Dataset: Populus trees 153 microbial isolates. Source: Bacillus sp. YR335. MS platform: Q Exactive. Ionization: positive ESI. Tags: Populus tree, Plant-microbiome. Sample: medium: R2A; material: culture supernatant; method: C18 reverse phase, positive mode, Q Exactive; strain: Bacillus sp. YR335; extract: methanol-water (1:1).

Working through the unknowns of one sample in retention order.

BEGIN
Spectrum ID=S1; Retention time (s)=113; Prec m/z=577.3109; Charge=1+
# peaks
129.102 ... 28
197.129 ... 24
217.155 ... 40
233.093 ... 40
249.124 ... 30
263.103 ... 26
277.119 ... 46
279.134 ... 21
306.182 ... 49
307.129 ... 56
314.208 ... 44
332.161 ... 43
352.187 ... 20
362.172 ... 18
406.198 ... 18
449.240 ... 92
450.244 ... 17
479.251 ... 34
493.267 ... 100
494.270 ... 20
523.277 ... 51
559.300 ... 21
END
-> Mass differences fit H2O to 559.300. Ranked ion formulas (unconfirmed): C30H45N2O9+ 0.21.

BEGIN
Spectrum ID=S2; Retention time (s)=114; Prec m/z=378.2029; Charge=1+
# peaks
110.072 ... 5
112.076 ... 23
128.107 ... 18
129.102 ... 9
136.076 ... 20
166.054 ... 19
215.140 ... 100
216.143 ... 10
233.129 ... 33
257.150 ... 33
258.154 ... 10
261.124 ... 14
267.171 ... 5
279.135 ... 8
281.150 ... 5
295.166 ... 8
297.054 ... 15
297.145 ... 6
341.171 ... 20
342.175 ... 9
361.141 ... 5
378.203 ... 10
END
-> Tentatively Tyr-Pro-Val, CC(C)C(NC(=O)C1CCCN1C(=O)C(N)Cc1ccc(O)cc1)C(=O)O or a related isomer (C19H27N3O5, [M+H]+).
Structure candidates for C19H27N3O5 [M+H]+, most likely first: Tyr-Pro-Val, CC(C)C(NC(=O)C1CCCN1C(=O)C(N)Cc1ccc(O)cc1)C(=O)O, p=0.14; something else, p=0.86
Annotated peaks: m/z 378.203 precursor; m/z 297.145 C14H21N2O5+ (C5H7N lost); m/z 295.166 C15H23N2O4+ (C4H5NO lost); m/z 281.150 C14H21N2O4+ (C5H7NO lost); m/z 279.135 C14H19N2O4+ (C5H9NO lost); m/z 267.171 C14H23N2O3+ (C5H5NO2 lost); m/z 261.124 C14H17N2O3+ (C5H11NO2 lost); m/z 257.150 C12H21N2O4+ (C7H7NO lost); m/z 233.129 C13H17N2O2+ (C6H11NO3 lost); m/z 215.140 C10H19N2O3+ (C9H9NO2 lost); m/z 166.054 C11H6N2+•; m/z 136.076 C8H10NO+; m/z 128.107 C7H14NO+; m/z 112.076 C6H10NO+; m/z 110.072 C5H8N3+

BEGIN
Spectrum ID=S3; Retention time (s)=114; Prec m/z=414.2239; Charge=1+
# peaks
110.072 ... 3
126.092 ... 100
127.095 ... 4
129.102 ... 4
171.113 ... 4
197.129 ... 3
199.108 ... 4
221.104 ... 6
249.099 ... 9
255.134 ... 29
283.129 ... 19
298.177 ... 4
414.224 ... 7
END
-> Best ion formula, uncertain: C19H32N3O7+. Another ion of the same compound would help confirm this.
Annotated peaks: m/z 414.224 precursor; m/z 283.129 C13H19N2O5+ (C6H13NO2 lost); m/z 255.134 C12H19N2O4+ (C7H13NO3 lost); m/z 199.108 C9H15N2O3+; m/z 126.092 C7H12NO+

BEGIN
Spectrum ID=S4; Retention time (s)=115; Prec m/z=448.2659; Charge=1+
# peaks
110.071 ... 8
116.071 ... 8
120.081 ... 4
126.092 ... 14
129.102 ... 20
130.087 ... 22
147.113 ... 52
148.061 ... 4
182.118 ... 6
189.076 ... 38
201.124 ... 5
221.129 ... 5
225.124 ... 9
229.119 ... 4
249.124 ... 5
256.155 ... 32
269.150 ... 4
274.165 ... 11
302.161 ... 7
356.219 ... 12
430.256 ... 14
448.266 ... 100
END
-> Best ion formula, uncertain: C20H38N3O8+.
Annotated peaks: m/z 448.266 precursor; m/z 430.256 C20H36N3O7+ (H2O lost); m/z 356.219 C17H30N3O5+ (C3H8O3 lost); m/z 302.161 C14H24NO6+ (C6H14N2O2 lost); m/z 274.165 C13H24NO5+ (C7H14N2O3 lost); m/z 269.150 C13H21N2O4+ (C7H17NO4 lost); m/z 256.155 C13H22NO4+ (C7H16N2O4 lost); m/z 229.119 C10H17N2O4+; m/z 225.124 C11H17N2O3+; m/z 221.129 C12H17N2O2+; m/z 201.124 C9H17N2O3+; m/z 189.076 C8H13O5+; m/z 182.118 C10H16NO2+; m/z 148.061 C5H10NO4+; m/z 147.113 C6H15N2O2+; m/z 130.087 C6H12NO2+; m/z 126.092 C7H12NO+; m/z 116.071 C5H10NO2+; m/z 110.071 C5H8N3+

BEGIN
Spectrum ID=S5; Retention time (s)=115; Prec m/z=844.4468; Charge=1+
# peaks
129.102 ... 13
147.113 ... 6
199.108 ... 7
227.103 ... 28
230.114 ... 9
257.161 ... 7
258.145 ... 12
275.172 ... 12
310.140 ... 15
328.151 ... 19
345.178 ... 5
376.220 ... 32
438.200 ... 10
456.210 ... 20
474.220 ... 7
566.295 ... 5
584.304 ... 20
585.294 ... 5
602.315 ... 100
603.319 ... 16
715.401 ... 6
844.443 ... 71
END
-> By mass alone: 147.113 C6H15N2O2+.

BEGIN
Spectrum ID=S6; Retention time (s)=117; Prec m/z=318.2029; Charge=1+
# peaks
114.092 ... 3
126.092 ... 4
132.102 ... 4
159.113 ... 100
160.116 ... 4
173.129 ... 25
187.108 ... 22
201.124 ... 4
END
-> Ion C14H28N3O5+, likely [M+H]+ of C14H27N3O5; structure open. Likely class: Carboxylic acids and derivatives.
Structure candidates for C14H27N3O5 [M+H]+, most likely first: Ser-Val-Leu, CC(C)CC(NC(=O)C(NC(=O)C(N)CO)C(C)C)C(=O)O, p=0.25; Ser-Val-Ile, CCC(C)C(NC(=O)C(NC(=O)C(N)CO)C(C)C)C(=O)O, p=0.12; something else, p=0.63
Annotated peaks: m/z 201.124 C9H17N2O3+ (C5H11NO2 lost); m/z 187.108 C8H15N2O3+ (C6H13NO2 lost); m/z 173.129 C8H17N2O2+ (C6H11NO3 lost); m/z 159.113 C7H15N2O2+ (C7H13NO3 lost); m/z 132.102 C6H14NO2+ (C8H14N2O3 lost)

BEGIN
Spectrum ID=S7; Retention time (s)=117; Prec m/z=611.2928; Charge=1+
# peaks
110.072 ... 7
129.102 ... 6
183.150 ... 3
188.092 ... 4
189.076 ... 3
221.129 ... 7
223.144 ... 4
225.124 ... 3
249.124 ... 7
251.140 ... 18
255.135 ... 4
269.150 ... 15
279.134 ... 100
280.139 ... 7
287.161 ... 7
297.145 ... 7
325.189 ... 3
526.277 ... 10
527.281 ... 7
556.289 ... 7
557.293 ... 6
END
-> By mass alone: 110.072 C5H8N3+.

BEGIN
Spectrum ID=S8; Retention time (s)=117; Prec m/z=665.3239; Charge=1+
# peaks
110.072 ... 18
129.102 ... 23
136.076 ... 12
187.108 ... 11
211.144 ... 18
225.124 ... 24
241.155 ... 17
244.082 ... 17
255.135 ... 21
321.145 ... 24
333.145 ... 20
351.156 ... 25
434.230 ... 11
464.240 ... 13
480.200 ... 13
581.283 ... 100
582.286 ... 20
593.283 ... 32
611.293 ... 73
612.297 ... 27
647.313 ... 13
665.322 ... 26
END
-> Mass differences fit H2O to 647.313, 3 H2O to 611.293. Ranked ion formulas (unconfirmed): C28H49N4O14+ 0.59. Top candidate: [M+H]+ of C28H48N4O14. If C28H49N4O14+: fragments: 647.313 C28H47N4O13+, 611.293 C28H43N4O11+, 351.156 C17H23N2O6+, 333.145 C17H21N2O5+, 321.145 C16H21N2O5+, 255.135 C12H19N2O4+, 244.082 C10H14NO6+, 241.155 C12H21N2O3+, 225.124 C11H17N2O3+, 211.144 C11H19N2O2+, 187.108 C8H15N2O3+, 136.076 C8H10NO+, 110.072 C5H8N3+.

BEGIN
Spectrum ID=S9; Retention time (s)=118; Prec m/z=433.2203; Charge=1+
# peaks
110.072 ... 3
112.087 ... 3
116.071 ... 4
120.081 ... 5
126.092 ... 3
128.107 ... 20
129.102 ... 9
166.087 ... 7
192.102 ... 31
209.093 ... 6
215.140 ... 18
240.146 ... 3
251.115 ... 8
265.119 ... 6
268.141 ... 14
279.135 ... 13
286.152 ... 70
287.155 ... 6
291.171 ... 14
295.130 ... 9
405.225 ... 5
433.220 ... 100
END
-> Ion C20H29N6O5+, likely [M+H]+ of C20H28N6O5; structure open.
Annotated peaks: m/z 433.220 precursor; m/z 405.225 C19H29N6O4+ (CO lost); m/z 295.130 C14H19N2O5+ (C6H10N4 lost); m/z 291.171 C16H23N2O3+ (C4H6N4O2 lost); m/z 286.152 C11H20N5O4+ (C9H9NO lost); m/z 279.135 C14H19N2O4+ (C6H10N4O lost); m/z 268.141 C11H18N5O3+ (C9H11NO2 lost); m/z 265.119 C13H17N2O4+ (C7H12N4O lost); m/z 251.115 C11H15N4O3+ (C9H14N2O2 lost); m/z 240.146 C10H18N5O2+ (C10H11NO3 lost); m/z 215.140 C10H19N2O3+; m/z 209.093 C10H13N2O3+; m/z 192.102 C11H14NO2+; m/z 166.087 C9H12NO2+; m/z 128.107 C7H14NO+; m/z 126.092 C7H12NO+; m/z 116.071 C5H10NO2+; m/z 110.072 C5H8N3+

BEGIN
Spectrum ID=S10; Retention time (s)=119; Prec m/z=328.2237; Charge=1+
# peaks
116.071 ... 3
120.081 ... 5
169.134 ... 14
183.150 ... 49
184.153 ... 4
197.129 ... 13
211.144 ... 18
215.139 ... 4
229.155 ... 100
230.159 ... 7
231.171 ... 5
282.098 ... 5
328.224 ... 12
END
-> Ion C16H30N3O4+, likely [M+H]+ of C16H29N3O4; structure open. Likely class: Carboxylic acids and derivatives.
Structure candidates for C16H29N3O4 [M+H]+, most likely first: Diprotin B, CC(C)CC(NC(=O)C1CCCN1C(=O)C(N)C(C)C)C(=O)O, p=0.19; CCC(C)C(NC(=O)C1CCCN1C(=O)C(N)C(C)C)C(=O)O, p=0.09; something else, p=0.72
Annotated peaks: m/z 328.224 precursor; m/z 231.171 C11H23N2O3+ (C5H7NO lost); m/z 229.155 C11H21N2O3+ (C5H9NO lost); m/z 215.139 C10H19N2O3+ (C6H11NO lost); m/z 211.144 C11H19N2O2+ (C5H11NO2 lost); m/z 197.129 C10H17N2O2+ (C6H13NO2 lost); m/z 183.150 C10H19N2O+ (C6H11NO3 lost); m/z 169.134 C9H17N2O+ (C7H13NO3 lost)

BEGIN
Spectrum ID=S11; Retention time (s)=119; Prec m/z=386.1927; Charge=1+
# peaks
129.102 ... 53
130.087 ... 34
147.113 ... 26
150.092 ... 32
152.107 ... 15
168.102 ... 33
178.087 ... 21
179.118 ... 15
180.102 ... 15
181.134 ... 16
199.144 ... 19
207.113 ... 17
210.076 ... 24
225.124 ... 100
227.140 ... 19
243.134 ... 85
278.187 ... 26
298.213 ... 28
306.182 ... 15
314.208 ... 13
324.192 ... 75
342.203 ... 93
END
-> Ion C17H28N3O7+, likely [M+H]+ of C17H27N3O7; structure open.
Annotated peaks: m/z 342.203 C16H28N3O5+ (CO2 lost); m/z 324.192 C16H26N3O4+ (CH2O3 lost); m/z 314.208 C15H28N3O4+ (C2O3 lost); m/z 306.182 C16H24N3O3+ (CH4O4 lost); m/z 298.213 C15H28N3O3+ (C2O4 lost); m/z 278.187 C15H24N3O2+ (C2H4O5 lost); m/z 243.134 C11H19N2O4+ (C6H9NO3 lost); m/z 227.140 C11H19N2O3+ (C6H9NO4 lost); m/z 225.124 C11H17N2O3+ (C6H11NO4 lost); m/z 210.076 C10H12NO4+ (C7H16N2O3 lost); m/z 207.113 C11H15N2O2+ (C6H13NO5 lost); m/z 199.144 C10H19N2O2+ (C7H9NO5 lost); m/z 181.134 C10H17N2O+; m/z 180.102 C10H14NO2+; m/z 179.118 C10H15N2O+; m/z 178.087 C10H12NO2+; m/z 168.102 C9H14NO2+; m/z 152.107 C9H14NO+; m/z 150.092 C9H12NO+; m/z 147.113 C6H15N2O2+; m/z 130.087 C6H12NO2+

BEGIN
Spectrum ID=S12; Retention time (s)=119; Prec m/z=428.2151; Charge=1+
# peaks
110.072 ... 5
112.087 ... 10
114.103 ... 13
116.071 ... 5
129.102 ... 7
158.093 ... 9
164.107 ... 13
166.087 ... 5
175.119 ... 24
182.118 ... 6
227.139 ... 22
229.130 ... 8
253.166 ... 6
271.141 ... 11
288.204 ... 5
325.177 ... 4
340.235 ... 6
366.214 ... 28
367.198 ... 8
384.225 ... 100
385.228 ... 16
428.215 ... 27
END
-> Best ion formula, uncertain: C21H31N3NaO5+. Another ion of the same compound would help confirm this.
Annotated peaks: m/z 428.215 precursor; m/z 384.225 C20H31N3NaO3+ (CO2 lost); m/z 367.198 C20H28N2NaO3+ (CH3NO2 lost); m/z 366.214 C20H29N3NaO2+ (CH2O3 lost); m/z 340.235 C19H31N3NaO+ (C2O4 lost); m/z 271.141 C13H21NO5+•; m/z 227.139 C11H19N2O3+; m/z 182.118 C10H16NO2+; m/z 166.087 C9H12NO2+; m/z 164.107 C10H14NO+; m/z 158.093 C6H12N3O2+; m/z 116.071 C5H10NO2+; m/z 114.103 C5H12N3+; m/z 112.087 C5H10N3+; m/z 110.072 C5H8N3+

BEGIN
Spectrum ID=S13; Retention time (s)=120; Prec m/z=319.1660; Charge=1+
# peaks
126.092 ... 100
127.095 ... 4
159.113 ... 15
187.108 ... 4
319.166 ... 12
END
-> By mass alone: 159.113 C7H15N2O2+, 126.092 C7H12NO+. Ranked ion formulas (unconfirmed): C17H23N2O4+ 0.48.

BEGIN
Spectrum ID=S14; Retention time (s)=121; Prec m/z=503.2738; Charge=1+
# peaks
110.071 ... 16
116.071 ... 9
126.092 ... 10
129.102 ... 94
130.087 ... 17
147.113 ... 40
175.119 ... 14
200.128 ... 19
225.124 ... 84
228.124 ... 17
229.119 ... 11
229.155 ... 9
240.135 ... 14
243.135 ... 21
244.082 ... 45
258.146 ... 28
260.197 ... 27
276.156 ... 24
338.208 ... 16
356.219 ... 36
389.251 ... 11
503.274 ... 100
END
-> Best ion formula, uncertain: C22H39N4O9+.
Annotated peaks: m/z 503.274 precursor; m/z 356.219 C17H30N3O5+ (C5H9NO4 lost); m/z 338.208 C17H28N3O4+ (C5H11NO5 lost); m/z 276.156 C11H22N3O5+; m/z 260.197 C12H26N3O3+; m/z 258.146 C11H20N3O4+; m/z 244.082 C10H14NO6+; m/z 243.135 C11H19N2O4+; m/z 240.135 C11H18N3O3+; m/z 229.155 C11H21N2O3+; m/z 229.119 C10H17N2O4+; m/z 228.124 C11H18NO4+; m/z 225.124 C11H17N2O3+; m/z 200.128 C10H18NO3+; m/z 175.119 C6H15N4O2+; m/z 147.113 C6H15N2O2+; m/z 130.087 C6H12NO2+; m/z 126.092 C7H12NO+; m/z 116.071 C5H10NO2+; m/z 110.071 C5H8N3+

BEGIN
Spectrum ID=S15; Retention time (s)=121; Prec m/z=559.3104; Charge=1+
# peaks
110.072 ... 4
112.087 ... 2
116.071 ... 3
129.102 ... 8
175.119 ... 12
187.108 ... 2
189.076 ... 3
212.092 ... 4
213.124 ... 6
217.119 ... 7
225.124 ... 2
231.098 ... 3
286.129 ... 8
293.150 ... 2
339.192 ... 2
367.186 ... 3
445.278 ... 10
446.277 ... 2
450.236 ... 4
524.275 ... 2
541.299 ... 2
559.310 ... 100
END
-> Mass differences fit H2O to 541.299. By mass alone: 116.071 C5H10NO2+, 112.087 C5H10N3+, 110.072 C5H8N3+. Ranked ion formulas (unconfirmed): C24H43N6O9+ 0.44.

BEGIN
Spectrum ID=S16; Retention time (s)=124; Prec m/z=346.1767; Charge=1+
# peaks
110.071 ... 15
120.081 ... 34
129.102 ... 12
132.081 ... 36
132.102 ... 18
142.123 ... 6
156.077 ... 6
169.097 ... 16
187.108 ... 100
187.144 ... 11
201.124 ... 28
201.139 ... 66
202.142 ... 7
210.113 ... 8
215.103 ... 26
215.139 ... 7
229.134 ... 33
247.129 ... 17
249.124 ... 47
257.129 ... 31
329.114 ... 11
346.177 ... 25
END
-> Best ion formula, uncertain: C18H24N3O4+. Another ion of the same compound would help confirm this.
Annotated peaks: m/z 346.177 precursor; m/z 257.129 C15H17N2O2+ (C3H7NO2 lost); m/z 249.124 C13H17N2O3+ (C5H7NO lost); m/z 229.134 C14H17N2O+ (C4H7NO3 lost); m/z 215.139 C10H19N2O3+ (C8H5NO lost); m/z 215.103 C9H15N2O4+ (C9H9N lost); m/z 210.113 C11H16NO3+ (C7H8N2O lost); m/z 201.139 C13H17N2+ (C5H7NO4 lost); m/z 201.124 C9H17N2O3+ (C9H7NO lost); m/z 187.144 C9H19N2O2+ (C9H5NO2 lost); m/z 187.108 C8H15N2O3+ (C10H9NO lost); m/z 169.097 C8H13N2O2+ (C10H11NO2 lost); m/z 156.077 C6H10N3O2+ (C12H14O2 lost); m/z 142.123 C8H16NO+; m/z 132.102 C6H14NO2+; m/z 132.081 C9H10N+; m/z 110.071 C5H8N3+

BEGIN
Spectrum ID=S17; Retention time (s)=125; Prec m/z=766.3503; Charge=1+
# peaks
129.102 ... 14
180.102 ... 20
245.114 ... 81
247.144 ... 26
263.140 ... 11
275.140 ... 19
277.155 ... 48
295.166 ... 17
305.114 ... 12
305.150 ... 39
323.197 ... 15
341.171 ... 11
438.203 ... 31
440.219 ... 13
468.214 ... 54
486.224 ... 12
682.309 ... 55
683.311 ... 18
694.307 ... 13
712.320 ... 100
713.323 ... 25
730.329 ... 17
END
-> Mass differences fit 2 H2O to 730.329, 3 H2O to 712.320.

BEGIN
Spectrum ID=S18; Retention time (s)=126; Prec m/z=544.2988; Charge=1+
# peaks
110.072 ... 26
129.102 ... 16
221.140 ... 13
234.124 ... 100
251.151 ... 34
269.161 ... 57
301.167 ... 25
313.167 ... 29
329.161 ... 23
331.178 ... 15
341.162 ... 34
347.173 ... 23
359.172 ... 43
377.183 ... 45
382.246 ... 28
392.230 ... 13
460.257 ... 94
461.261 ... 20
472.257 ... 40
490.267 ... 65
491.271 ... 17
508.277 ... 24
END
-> Best ion formula, uncertain: C24H42N5O9+.
Annotated peaks: m/z 508.277 C24H38N5O7+ (2 H2O lost); m/z 490.267 C24H36N5O6+ (3 H2O lost); m/z 472.257 C24H34N5O5+ (H8O4 lost); m/z 460.257 C23H34N5O5+ (CH8O4 lost); m/z 392.230 C19H30N5O4+ (C5H12O5 lost); m/z 382.246 C18H32N5O4+ (C6H10O5 lost); m/z 377.183 C20H27NO6+•; m/z 347.173 C19H25NO5+•; m/z 331.178 C19H25NO4+•; m/z 301.167 C18H23NO3+•; m/z 269.161 C12H21N4O3+; m/z 251.151 C12H19N4O2+; m/z 234.124 C12H16N3O2+; m/z 221.140 C11H17N4O+; m/z 110.072 C5H8N3+

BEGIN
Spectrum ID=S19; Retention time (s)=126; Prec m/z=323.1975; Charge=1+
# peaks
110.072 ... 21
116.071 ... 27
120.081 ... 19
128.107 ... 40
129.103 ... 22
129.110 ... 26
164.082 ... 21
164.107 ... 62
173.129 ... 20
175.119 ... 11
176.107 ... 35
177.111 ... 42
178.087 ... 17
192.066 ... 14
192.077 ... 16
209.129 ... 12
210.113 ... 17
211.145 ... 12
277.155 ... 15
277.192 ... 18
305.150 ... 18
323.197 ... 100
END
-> Ion C17H27N2O4+, likely [M+H]+ of C17H26N2O4; structure open. A better scan would help confirm this.
Annotated peaks: m/z 323.197 precursor; m/z 277.192 C16H25N2O2+ (CH2O2 lost); m/z 277.155 C15H21N2O3+ (C2H6O lost); m/z 211.145 C11H19N2O2+ (C6H8O2 lost); m/z 210.113 C11H16NO3+ (C6H11NO lost); m/z 209.129 C11H17N2O2+ (C6H10O2 lost); m/z 192.066 C10H10NO3+ (C7H17NO lost); m/z 178.087 C10H12NO2+ (C7H15NO2 lost); m/z 176.107 C11H14NO+ (C6H13NO3 lost); m/z 173.129 C8H17N2O2+ (C9H10O2 lost); m/z 164.107 C10H14NO+ (C7H13NO3 lost); m/z 128.107 C7H14NO+ (C10H13NO3 lost); m/z 116.071 C5H10NO2+

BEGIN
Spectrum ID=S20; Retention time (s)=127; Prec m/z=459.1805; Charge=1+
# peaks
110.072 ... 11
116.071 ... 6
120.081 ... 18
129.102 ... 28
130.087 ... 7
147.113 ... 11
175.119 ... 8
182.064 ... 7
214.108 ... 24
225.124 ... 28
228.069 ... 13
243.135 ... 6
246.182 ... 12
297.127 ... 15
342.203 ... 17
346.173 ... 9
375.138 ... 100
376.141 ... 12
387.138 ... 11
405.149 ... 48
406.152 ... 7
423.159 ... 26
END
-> Mass differences fit 2 H2O to 423.159, 3 H2O to 405.149, C6H10O5 to 297.127. By mass alone: 147.113 C6H15N2O2+, 130.087 C6H12NO2+, 116.071 C5H10NO2+, 110.072 C5H8N3+. Ranked ion formulas (unconfirmed): C19H28N6NaO4S+ 0.21.

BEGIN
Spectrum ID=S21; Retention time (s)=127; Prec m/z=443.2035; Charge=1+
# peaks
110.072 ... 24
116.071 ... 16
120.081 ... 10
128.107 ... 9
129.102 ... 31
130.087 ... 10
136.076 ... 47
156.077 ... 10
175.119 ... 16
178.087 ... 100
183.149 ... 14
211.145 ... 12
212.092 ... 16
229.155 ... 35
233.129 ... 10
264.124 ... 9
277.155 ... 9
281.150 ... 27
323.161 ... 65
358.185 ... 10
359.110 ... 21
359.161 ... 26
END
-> Ion C20H31N2O9+, likely [M+H]+ of C20H30N2O9; structure open.
Annotated peaks: m/z 359.161 C19H23N2O5+ (CH8O4 lost); m/z 359.110 C14H19N2O9+ (C6H12 lost); m/z 358.185 C17H28NO7+ (C3H3NO2 lost); m/z 323.161 C16H23N2O5+ (C4H8O4 lost); m/z 281.150 C14H21N2O4+ (C6H10O5 lost); m/z 277.155 C15H21N2O3+ (C5H10O6 lost); m/z 264.124 C14H18NO4+ (C6H13NO5 lost); m/z 233.129 C13H17N2O2+; m/z 229.155 C11H21N2O3+; m/z 212.092 C10H14NO4+; m/z 211.145 C11H19N2O2+; m/z 183.149 C10H19N2O+; m/z 178.087 C10H12NO2+; m/z 136.076 C8H10NO+; m/z 130.087 C6H12NO2+; m/z 128.107 C7H14NO+; m/z 116.071 C5H10NO2+

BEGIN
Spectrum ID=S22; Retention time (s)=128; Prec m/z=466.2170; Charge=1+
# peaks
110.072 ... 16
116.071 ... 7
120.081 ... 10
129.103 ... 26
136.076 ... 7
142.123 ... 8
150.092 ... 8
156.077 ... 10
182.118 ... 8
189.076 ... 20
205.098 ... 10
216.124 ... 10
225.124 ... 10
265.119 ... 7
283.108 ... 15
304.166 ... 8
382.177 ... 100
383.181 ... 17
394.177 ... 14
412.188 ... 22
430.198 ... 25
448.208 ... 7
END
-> Ion C22H32N3O8+, likely [M+H]+ of C22H31N3O8; structure open.
Annotated peaks: m/z 448.208 C22H30N3O7+ (H2O lost); m/z 430.198 C22H28N3O6+ (2 H2O lost); m/z 412.188 C22H26N3O5+ (3 H2O lost); m/z 394.177 C22H24N3O4+ (H8O4 lost); m/z 382.177 C21H24N3O4+ (CH8O4 lost); m/z 304.166 C16H22N3O3+ (C6H10O5 lost); m/z 265.119 C13H17N2O4+; m/z 225.124 C11H17N2O3+; m/z 216.124 C10H18NO4+; m/z 205.098 C11H13N2O2+; m/z 189.076 C8H13O5+; m/z 182.118 C10H16NO2+; m/z 156.077 C6H10N3O2+; m/z 150.092 C9H12NO+; m/z 142.123 C8H16NO+; m/z 136.076 C8H10NO+; m/z 116.071 C5H10NO2+; m/z 110.072 C5H8N3+
